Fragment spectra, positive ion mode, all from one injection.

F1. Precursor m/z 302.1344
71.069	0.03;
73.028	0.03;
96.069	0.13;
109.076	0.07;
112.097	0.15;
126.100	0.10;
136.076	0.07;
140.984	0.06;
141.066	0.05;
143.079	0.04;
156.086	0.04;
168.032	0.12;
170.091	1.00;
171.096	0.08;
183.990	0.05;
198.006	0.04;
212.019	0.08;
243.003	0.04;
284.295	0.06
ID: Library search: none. No formula scored well. Precursor loses C5H8O4 to 170.091. Fragments with one fitting formula: 136.076 C8H10NO+, 109.076 C6H9N2+. Retention time: 48.2 min.

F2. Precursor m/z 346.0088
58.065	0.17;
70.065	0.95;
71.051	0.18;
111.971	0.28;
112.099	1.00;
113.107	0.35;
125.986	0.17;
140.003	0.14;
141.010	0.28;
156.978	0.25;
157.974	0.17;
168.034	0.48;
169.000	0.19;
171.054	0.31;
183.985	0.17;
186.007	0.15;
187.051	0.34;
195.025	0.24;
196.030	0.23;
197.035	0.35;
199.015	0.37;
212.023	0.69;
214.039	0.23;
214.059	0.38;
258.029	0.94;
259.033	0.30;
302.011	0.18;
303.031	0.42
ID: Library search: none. No formula scored well. Fragments with one fitting formula: 113.107 C6H13N2+, 70.065 C4H8N+, 58.065 C3H8N+. Often a marker: 70.065 (proline immonium); isomers are possible. Retention time: 48.1 min.

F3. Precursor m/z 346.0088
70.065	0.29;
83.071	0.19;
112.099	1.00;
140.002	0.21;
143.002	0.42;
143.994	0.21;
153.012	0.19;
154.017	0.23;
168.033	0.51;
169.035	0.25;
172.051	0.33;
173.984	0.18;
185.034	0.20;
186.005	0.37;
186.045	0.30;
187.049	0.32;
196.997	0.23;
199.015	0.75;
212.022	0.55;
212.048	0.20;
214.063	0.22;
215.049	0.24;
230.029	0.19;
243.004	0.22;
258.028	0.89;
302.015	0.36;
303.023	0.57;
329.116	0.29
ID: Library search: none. No formula scored well. Fragments with one fitting formula: 70.065 C4H8N+. Often a marker: 70.065 (proline immonium); isomers are possible. Retention time: 47.1 min.

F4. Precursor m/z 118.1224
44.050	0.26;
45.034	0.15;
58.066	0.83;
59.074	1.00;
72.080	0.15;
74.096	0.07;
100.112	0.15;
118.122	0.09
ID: Likely N,N-Diethylethanolamine, CCN(CC)CCO (C6H15NO, [M+H]+). Retention time: 47.6 min.
Possible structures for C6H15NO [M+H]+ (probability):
N,N-Diethylethanolamine, CCN(CC)CCO (80%)
none of these (20%)
Annotated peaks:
44.050 C2H6N+ loss of C4H10O
45.034 C2H5O+ loss of C4H11N
58.066 C3H8N+ loss of C3H8O
72.080 C4H10N+ loss of C2H6O
74.096 C4H12N+ loss of C2H4O
100.112 C6H14N+ loss of H2O
118.122 C6H16NO+ (precursor)

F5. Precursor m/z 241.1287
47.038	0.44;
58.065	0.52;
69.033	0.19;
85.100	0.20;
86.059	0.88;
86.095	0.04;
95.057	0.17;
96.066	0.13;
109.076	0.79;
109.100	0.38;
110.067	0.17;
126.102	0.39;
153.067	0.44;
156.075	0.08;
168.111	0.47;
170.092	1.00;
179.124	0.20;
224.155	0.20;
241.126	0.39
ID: Likely Anserine, Cn1cncc1CC(NC(=O)CCN)C(=O)O (C10H16N4O3, [M+H]+). Retention time: 48.0 min.
Possible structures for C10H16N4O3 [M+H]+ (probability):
Anserine, Cn1cncc1CC(NC(=O)CCN)C(=O)O (89%)
Balenine, Cn1cnc(CC(NC(=O)CCN)C(=O)O)c1 (6%)
none of these (5%)
Annotated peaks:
58.065 C3H8N+ loss of C7H9N3O3
69.033 C4H5O+ loss of C6H12N4O2
85.100 C6H13+ loss of C4H4N4O3
86.059 C4H8NO+ loss of C6H9N3O2
109.076 C6H9N2+ loss of C4H8N2O3
109.100 C8H13+ loss of C2H4N4O3
126.102 C6H12N3+ loss of C4H5NO3
153.067 C7H9N2O2+ (*C(Cc1cncn1C)C(=O)O)
170.092 C7H12N3O2+ (*NC(Cc1cncn1C)C(=O)O)

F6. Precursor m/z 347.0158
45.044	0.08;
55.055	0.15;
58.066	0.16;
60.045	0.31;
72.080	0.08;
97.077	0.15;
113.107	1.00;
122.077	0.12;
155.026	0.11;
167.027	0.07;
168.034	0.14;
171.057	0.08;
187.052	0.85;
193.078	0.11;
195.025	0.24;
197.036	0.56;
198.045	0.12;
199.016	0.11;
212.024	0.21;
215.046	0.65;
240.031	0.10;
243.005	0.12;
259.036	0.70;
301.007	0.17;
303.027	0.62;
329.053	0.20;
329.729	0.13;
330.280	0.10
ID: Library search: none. No formula scored well. Precursor loses CO2 to 303.027. Fragments with one fitting formula: 113.107 C6H13N2+, 97.077 C5H9N2+, 72.080 C4H10N+, 60.045 C2H6NO+, 58.066 C3H8N+, 55.055 C4H7+. Retention time: 47.9 min.

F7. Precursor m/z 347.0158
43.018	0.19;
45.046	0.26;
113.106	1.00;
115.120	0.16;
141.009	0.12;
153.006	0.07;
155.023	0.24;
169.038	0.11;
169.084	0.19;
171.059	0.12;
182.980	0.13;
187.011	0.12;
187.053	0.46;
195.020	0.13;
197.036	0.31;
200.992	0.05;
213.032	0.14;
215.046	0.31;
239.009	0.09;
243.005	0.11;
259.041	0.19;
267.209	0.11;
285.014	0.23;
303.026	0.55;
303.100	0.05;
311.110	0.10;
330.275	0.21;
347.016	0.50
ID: Ion formula probably C10H16N2NaO4S3+. A better scan would help confirm this. Retention time: 47.2 min.
Annotated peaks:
43.018 C2H3O+
113.106 C6H13N2+
141.009 C3H6N2NaOS+
169.084 C7H14NaO3+ loss of C3H2N2OS3
171.059 C7H11N2OS+ loss of C3H5NaO3S2
187.053 C7H11N2O2S+ loss of C3H5NaO2S2
195.020 C6H8N2NaO2S+ loss of C4H8O2S2
197.036 C6H10N2NaO2S+ loss of C4H6O2S2
213.032 C8H9N2O3S+ loss of C2H7NaOS2
215.046 C6H12N2NaO3S+ loss of C4H4OS2
239.009 C7H8N2NaO4S+ loss of C3H8S2
243.005 C7H12N2NaS3+ loss of C3H4O4
259.041 C9H16NaO3S2+ loss of CN2OS
285.014 C9H14N2NaOS3+ loss of CH2O3
303.026 C9H16N2NaO2S3+ loss of CO2
347.016 C10H16N2NaO4S3+ (precursor)

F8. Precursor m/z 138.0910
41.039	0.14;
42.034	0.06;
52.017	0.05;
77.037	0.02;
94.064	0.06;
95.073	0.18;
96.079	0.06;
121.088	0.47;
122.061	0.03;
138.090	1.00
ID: C8H12NO+; most likely C8H11NO as [M+H]+. No structure assigned. Retention time: 47.7 min.
Possible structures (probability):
2,4,6-Trimethylpyridine 1-oxide, Cc1cc(C)[n+]([O-])c(C)c1 as [M+H]+ (25%)
1-hydroxy-2,4,5-trimethylpyridin-1-ium, Cc1cc(C)[n+](O)cc1C as [M]+ (13%)
1-hydroxy-2,3,6-trimethylpyridin-1-ium, Cc1ccc(C)[n+](O)c1C as [M]+ (9%)
1-hydroxy-2,3,4-trimethylpyridin-1-ium, Cc1cc[n+](O)c(C)c1C as [M]+ (7%)
2,3,5-trimethyl-1-oxidopyridin-1-ium, Cc1cc(C)c(C)[n+]([O-])c1 as [M+H]+ (4%)
none of these (42%)
Annotated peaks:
41.039 C3H5+ loss of C5H7NO
42.034 C2H4N+ loss of C6H8O
52.017 C3H2N+ loss of C5H10O
94.064 C6H8N+ loss of C2H4O
122.061 C7H8NO+ loss of CH4
138.090 C8H12NO+ (precursor)

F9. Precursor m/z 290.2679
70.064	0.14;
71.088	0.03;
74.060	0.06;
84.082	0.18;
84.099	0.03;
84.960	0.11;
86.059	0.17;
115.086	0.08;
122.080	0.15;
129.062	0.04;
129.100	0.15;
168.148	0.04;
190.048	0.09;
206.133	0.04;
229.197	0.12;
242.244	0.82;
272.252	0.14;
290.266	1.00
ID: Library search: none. No formula scored well. Fragments with one fitting formula: 122.080 C4H12NO3+, 74.060 C3H8NO+, 70.064 C4H8N+. Often a marker: 70.064 (proline immonium); isomers are possible. Retention time: 47.7 min.

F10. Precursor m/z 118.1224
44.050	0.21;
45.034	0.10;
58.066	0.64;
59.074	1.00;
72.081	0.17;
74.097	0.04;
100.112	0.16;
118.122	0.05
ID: Likely N,N-Diethylethanolamine, CCN(CC)CCO (C6H15NO, [M+H]+). Likely class: Organonitrogen compounds. Retention time: 48.2 min.
Possible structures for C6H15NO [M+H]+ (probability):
N,N-Diethylethanolamine, CCN(CC)CCO (80%)
none of these (20%)
Annotated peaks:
44.050 C2H6N+ loss of C4H10O
45.034 C2H5O+ loss of C4H11N
58.066 C3H8N+ loss of C3H8O
72.081 C4H10N+ loss of C2H6O
74.097 C4H12N+ loss of C2H4O
100.112 C6H14N+ loss of H2O
118.122 C6H16NO+ (precursor)

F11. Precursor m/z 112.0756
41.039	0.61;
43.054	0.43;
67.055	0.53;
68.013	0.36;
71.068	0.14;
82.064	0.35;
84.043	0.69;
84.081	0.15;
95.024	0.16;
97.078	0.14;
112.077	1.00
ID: C6H10NO+; most likely C6H9NO as [M+H]+. No structure assigned. Retention time: 47.4 min.
Annotated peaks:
41.039 C3H5+ loss of C3H5NO
43.054 C3H7+ loss of C3H3NO
67.055 C5H7+ loss of CH3NO
68.013 C3H2NO+ loss of C3H8
82.064 C5H8N+ loss of CH2O
84.081 C5H10N+ loss of CO

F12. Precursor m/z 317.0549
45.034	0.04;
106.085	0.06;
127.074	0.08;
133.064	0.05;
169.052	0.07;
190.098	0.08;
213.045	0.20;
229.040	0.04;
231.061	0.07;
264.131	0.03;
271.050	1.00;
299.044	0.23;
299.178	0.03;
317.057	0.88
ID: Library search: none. Tentative formulas, best first: C10H13N4O6S+ (score 0.42, explains 84%); C12H15Cl2N4O2+ (score 0.15, explains 84%). Precursor loses H2O to 299.044, CH2O2 to 271.050. Retention time: 47.4 min.

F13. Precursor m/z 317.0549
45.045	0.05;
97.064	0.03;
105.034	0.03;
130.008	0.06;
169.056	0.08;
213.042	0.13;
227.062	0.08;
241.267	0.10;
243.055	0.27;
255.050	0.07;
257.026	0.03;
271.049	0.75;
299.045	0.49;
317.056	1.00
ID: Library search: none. Tentative formulas, best first: C10H13N4O6S+ (score 0.43, explains 76%). Precursor loses H2O to 299.045, CH2O2 to 271.049, C2H2O3 to 243.055. Retention time: 48.0 min.

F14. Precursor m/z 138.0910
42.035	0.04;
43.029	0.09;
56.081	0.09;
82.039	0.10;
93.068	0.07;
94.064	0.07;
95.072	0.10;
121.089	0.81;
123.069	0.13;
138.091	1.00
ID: Ion formula C8H12NO+; adduct and structure open. A better scan would help confirm this. Retention time: 48.3 min.
Possible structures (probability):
2,4,6-Trimethylpyridine 1-oxide, Cc1cc(C)[n+]([O-])c(C)c1 as [M+H]+ (13%)
1-hydroxy-3,4,5-trimethylpyridin-1-ium, Cc1c[n+](O)cc(C)c1C as [M]+ (7%)
1-hydroxy-2,3,4-trimethylpyridin-1-ium, Cc1cc[n+](O)c(C)c1C as [M]+ (7%)
1-hydroxy-2,3,6-trimethylpyridin-1-ium, Cc1ccc(C)[n+](O)c1C as [M]+ (7%)
2,4,5-trimethyl-1-oxidopyridin-1-ium, Cc1cc(C)[n+]([O-])cc1C as [M+H]+ (3%)
none of these (63%)
Annotated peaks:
94.064 C6H8N+ loss of C2H4O
138.091 C8H12NO+ (precursor)

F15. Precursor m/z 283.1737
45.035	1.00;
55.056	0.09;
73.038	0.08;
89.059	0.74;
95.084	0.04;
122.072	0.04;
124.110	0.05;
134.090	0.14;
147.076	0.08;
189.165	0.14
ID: [M+H]+ of C12H26O7; best candidate, uncertain: Hexaethylene glycol, OCCOCCOCCOCCOCCOCCO. A better scan would help confirm this. Retention time: 47.9 min.
Possible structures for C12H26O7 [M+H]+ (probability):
Hexaethylene glycol, OCCOCCOCCOCCOCCOCCO (63%)
none of these (37%)
Annotated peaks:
45.035 C2H5O+
89.059 C4H9O2+ loss of C8H18O5

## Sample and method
Species: Homo sapiens
Acquired on: 6545 Q-TOF LC/MS
Dataset: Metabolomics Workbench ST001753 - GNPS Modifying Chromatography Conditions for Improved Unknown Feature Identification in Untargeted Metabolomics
Tags: GNPS
Repository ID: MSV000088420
